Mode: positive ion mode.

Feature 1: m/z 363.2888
Strong: [363.289 [C23H39O3+ (precursor)] / 179.143 [C12H19O+]]
Medium: [123.080 [C8H11O+] / 109.065 [C7H9O+]]
Weak: [331.262 [C22H35O2+] / 307.227 [C19H31O3+] / 135.081 [C9H11O+] / 121.101 [C9H13+] / 119.085 [C9H11+] / 109.101 [C8H13+] / 95.085 [C7H11+] / 93.070 [C7H9+] / 81.070 [C6H9+] / 71.085 [C5H11+] / 69.070 [C5H9+] / 67.054 [C5H7+] / 57.070 [C4H9+] / 55.054 [C4H7+]]
Assignment: [M+H]+ of C23H38O3; a weak lead is methyl 11-(3,4-dimethyl-5-pentylfuran-2-yl)undec-10-enoate, CCCCCc1oc(C=CCCCCCCCCC(=O)OC)c(C)c1C or something close to it. Likely class: Fatty Acyls. Estimated probability 0.57. Eluted at 515 s.
Candidates for C23H38O3 [M+H]+, with the chance of each: methyl 11-(3,4-dimethyl-5-pentylfuran-2-yl)undec-10-enoate, CCCCCc1oc(C=CCCCCCCCCC(=O)OC)c(C)c1C 0.57; none of these 0.43

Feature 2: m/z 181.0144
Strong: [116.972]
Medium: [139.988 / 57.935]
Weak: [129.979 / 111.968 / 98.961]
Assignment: Reads as inorganic or metal-containing ion. Estimated probability 0.80. Eluted at 504 s.

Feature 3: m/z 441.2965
Strong: [441.296 [C26H42NaO4+ (precursor)]]
Medium: [151.075 [C9H11O2+] / 81.070 [C6H9+]]
Weak: [191.107 [C12H15O2+] / 189.091 [C12H13O2+] / 165.090 / 149.096 [C10H13O+] / 148.896 / 145.163 / 109.101 [C8H13+] / 107.085 [C8H11+] / 95.085 [C7H11+] / 93.070 [C7H9+] / 87.915 / 77.045 / 75.927 / 69.070 [C5H9+]]
Assignment: [M+Na]+ of C26H42O4; best candidate, uncertain: Maxacalcitol, C=C1C(=CC=C2CCCC3(C)C2CCC3C(C)OCCC(C)(C)O)CC(O)CC1O. This scan alone may not settle the call. Estimated probability 0.54. Eluted at 493 s.
Candidates for C26H42O4 [M+Na]+, with the chance of each: Maxacalcitol, C=C1C(=CC=C2CCCC3(C)C2CCC3C(C)OCCC(C)(C)O)CC(O)CC1O 0.54; CCC1C(=O)C2C3CCC(C(C)CCC(=O)O)C3(C)CCC2C2(C)CCC(O)CC12 0.07; C=C1C(=CC=C2CCCC3(C)C2CCC3C(C)COCC(C)(C)O)CC(O)CC1O 0.04; CC1OC(O)C2C1C(O)CC1C3(C)CCC4C(C)(C)CCCC4(C)C3CC(=O)C21C 0.03; none of these 0.32

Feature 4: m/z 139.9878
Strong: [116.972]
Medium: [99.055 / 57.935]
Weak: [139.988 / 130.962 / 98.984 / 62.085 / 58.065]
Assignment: Reads as inorganic or metal-containing ion. This scan alone may not settle the call. Estimated probability 0.78. Eluted at 512 s.

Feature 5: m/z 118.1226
Strong: [118.123 [C6H16NO+ (precursor)]]
Medium: [100.112 [C6H14N+] / 72.081 [C4H10N+] / 59.073 / 58.065 [C3H8N+]]
Weak: [95.049 / 86.096 [C5H12N+] / 74.096 [C4H12N+] / 55.054 [C4H7+]]
Assignment: [M+H]+ of C6H15NO; best candidate, uncertain: N,N-Diethylethanolamine, CCN(CC)CCO. Likely class: Organonitrogen compounds. Estimated probability 0.60. Eluted at 509 s.
Candidates for C6H15NO [M+H]+, with the chance of each: N,N-Diethylethanolamine, CCN(CC)CCO 0.60; none of these 0.40

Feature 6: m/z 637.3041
Strong: [637.305 [C33H51O8P2+ (precursor)] / 581.243 [C29H43O8P2+]]
Medium: [525.180 [C25H35O8P2+] / 393.085 [C15H23O8P2+] / 337.023 [C11H15O8P2+] / 147.117 [C11H15+] / 83.049 [C5H7O+] / 57.070 [C4H9+]]
Weak: [582.244 / 469.119 / 239.047 [C11H12O4P+] / 227.046 [C10H12O4P+] / 159.080 [C11H11O+] / 151.016 [C4H8O4P+] / 141.070 [C11H9+] / 119.085 / 105.070 [C8H9+] / 98.984 [H4O4P+]]
Assignment: Tentative composition C33H51O8P2+. Estimated probability 0.66. Eluted at 512 s.

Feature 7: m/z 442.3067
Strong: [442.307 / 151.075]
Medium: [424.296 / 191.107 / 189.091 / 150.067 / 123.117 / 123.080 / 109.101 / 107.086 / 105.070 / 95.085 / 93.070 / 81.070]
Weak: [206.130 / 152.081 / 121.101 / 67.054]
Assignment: Losses from the precursor: H2O to 424.296. Candidate ion formulas, none certain: C26H40N3O3+ (score 0.80, explains 100%). If right, neutral C26H39N3O3, [M+H]+. Under C26H40N3O3+: fragment formulas: 424.296 C26H38N3O2+, 191.107 C12H15O2+, 189.091 C12H13O2+, 151.075 C9H11O2+, 123.117 C9H15+, 123.080 C8H11O+, 121.101 C9H13+, 109.101 C8H13+, 107.086 C8H11+, 105.070 C8H9+, 95.085 C7H11+, 93.070 C7H9+, 81.070 C6H9+, 67.054 C5H7+. Eluted at 496 s.

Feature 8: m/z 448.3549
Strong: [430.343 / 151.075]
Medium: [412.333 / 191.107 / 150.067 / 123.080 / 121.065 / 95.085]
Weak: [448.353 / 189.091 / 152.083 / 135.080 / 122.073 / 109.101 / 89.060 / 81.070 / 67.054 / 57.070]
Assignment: Losses from the precursor: 2 H2O to 412.333. By mass alone: 123.080 C8H11O+, 121.065 C8H9O+, 95.085 C7H11+, 81.070 C6H9+, 57.070 C4H9+. Candidate ion formulas, none certain: C24H51NO4P+ (score 0.41, explains 97%). Eluted at 498 s.

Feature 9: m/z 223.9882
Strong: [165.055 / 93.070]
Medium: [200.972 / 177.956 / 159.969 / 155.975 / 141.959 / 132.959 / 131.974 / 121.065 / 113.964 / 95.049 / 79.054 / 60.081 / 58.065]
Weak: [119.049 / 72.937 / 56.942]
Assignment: Reads as inorganic or metal-containing ion. This scan alone may not settle the call. Estimated probability 0.78. Eluted at 503 s.

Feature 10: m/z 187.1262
Strong: [88.021 [C3H6NS+]]
Medium: [187.126 [C9H19N2S+ (precursor)] / 130.159 / 119.975 / 118.967 / 83.085 [C6H11+] / 74.096 [C4H12N+] / 57.070 [C4H9+] / 55.054 [C4H7+]]
Weak: [163.965 / 159.028 / 155.994 / 134.962 / 131.162 / 122.964 / 116.952 / 104.952 / 86.096 [C5H12N+]]
Assignment: [M+H]+ of C9H18N2S; best candidate, uncertain: 3-cyclohexyl-1,1-dimethylthiourea, CN(C)C(=S)NC1CCCCC1. This scan alone may not settle the call. Estimated probability 0.69. Eluted at 513 s.
Candidates for C9H18N2S [M+H]+, with the chance of each: 3-cyclohexyl-1,1-dimethylthiourea, CN(C)C(=S)NC1CCCCC1 0.69; none of these 0.31

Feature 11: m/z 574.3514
Strong: [276.065]
Medium: [226.083 [C9H12N3O4+] / 214.082 [C8H12N3O4+] / 202.053 [C8H12NO3S+] / 144.011 [C5H6NO2S+] / 139.050 [C6H7N2O2+] / 133.061 [C4H9N2O3+] / 114.037 [C5H8NS+] / 112.039 [C5H6NO2+] / 91.066 / 76.039 [C2H6NO2+] / 74.006 [C2H4NS+]]
Weak: [156.048 [C7H10NOS+] / 141.066 [C6H9N2O2+] / 94.977 / 89.005 [C3H5OS+] / 84.080 [C5H10N+] / 76.022 [C2H6NS+]]
Assignment: Tentative composition C28H52N3O7S+. This ion alone may not settle the call. Estimated probability 0.52. Eluted at 502 s.

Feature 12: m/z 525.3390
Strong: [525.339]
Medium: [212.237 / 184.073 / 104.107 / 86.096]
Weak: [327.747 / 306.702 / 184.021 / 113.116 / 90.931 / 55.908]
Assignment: By mass alone: 104.107 C5H14NO+, 86.096 C5H12N+. Possible markers: 104.107 (choline). Eluted at 502 s.

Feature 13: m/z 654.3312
Strong: [637.305 [C33H51O8P2+] / 581.242 [C29H43O8P2+]]
Medium: [525.181 [C25H35O8P2+] / 393.086 [C15H23O8P2+] / 337.023 [C11H15O8P2+] / 147.117 [C11H15+] / 83.049 [C5H7O+] / 57.070 [C4H9+]]
Weak: [469.116 [C21H27O8P2+] / 239.046 [C11H12O4P+] / 227.047 / 175.015 [C6H8O4P+] / 141.070 [C11H9+] / 119.085 / 105.070 [C8H9+] / 91.054 [C7H7+] / 65.039 [C5H5+] / 55.055 [C4H7+]]
Assignment: [M+NH4]+ of C33H50O8P2; best candidate, uncertain: CC(C)(C)c1ccc(OP2(=O)OCC3(CO2)COP(=O)(Oc2ccc(C(C)(C)C)cc2C(C)(C)C)OC3)c(C(C)(C)C)c1. Estimated probability 0.51. Eluted at 511 s.
Candidates for C33H50O8P2 [M+NH4]+, with the chance of each: CC(C)(C)c1ccc(OP2(=O)OCC3(CO2)COP(=O)(Oc2ccc(C(C)(C)C)cc2C(C)(C)C)OC3)c(C(C)(C)C)c1 0.51; none of these 0.49

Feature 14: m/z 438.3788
Strong: [239.149 [C10H23O6+] / 89.060]
Medium: [133.086]
Weak: [312.156 / 286.125 / 235.020 / 181.794 / 177.112 / 172.069 / 110.862 / 71.085 [C5H11+] / 68.062 / 57.070 [C4H9+]]
Assignment: Ion C23H52NO6+, likely [M+NH4]+ of C23H48O6; structure open. Likely class: Organooxygen compounds. Estimated probability 0.87. Eluted at 504 s.
Candidates for C23H48O6 [M+NH4]+, with the chance of each: 2-[2-[2-[2-(2-tridecoxyethoxy)ethoxy]ethoxy]ethoxy]ethanol, CCCCCCCCCCCCCOCCOCCOCCOCCOCCO 0.13; CCCCCCCCCCCC(C)OCCOCCOCCOCCOCCO (in silico) 0.08; CCCCCCCC(CCCCC)OCCOCCOCCOCCOCCO 0.03; none of these 0.76

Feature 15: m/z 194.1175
Strong: [194.117 [C11H16NO2+ (precursor)] / 135.044 [C8H7O2+]]
Medium: [149.059 [C9H9O2+] / 107.049 [C7H7O+] / 58.065 [C3H8N+]]
Weak: [192.131 / 104.071 [C4H10NO2+] / 82.985]
Assignment: [M]+ of C11H16NO2; best candidate, uncertain: (4-carboxyphenyl)methyl-trimethylazanium, C[N+](C)(C)Cc1ccc(C(=O)O)cc1. Estimated probability 0.56. Eluted at 506 s.
Candidates for C11H16NO2 [M]+, with the chance of each: (4-carboxyphenyl)methyl-trimethylazanium, C[N+](C)(C)Cc1ccc(C(=O)O)cc1 0.56; (3-carboxyphenyl)methyl-trimethylazanium, C[N+](C)(C)Cc1cccc(C(=O)O)c1 0.06; none of these 0.38

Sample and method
Source: Mus musculus
Instrument: Q Exactive
Study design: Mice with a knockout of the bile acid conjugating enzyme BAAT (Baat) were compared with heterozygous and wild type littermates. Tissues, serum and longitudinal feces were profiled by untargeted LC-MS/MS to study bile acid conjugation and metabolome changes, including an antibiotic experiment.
Material: feces
Extract: 70% methanol
Genotype: heterozygous Baat knockout
Study: BAAT knockout mouse metabolome
Accession: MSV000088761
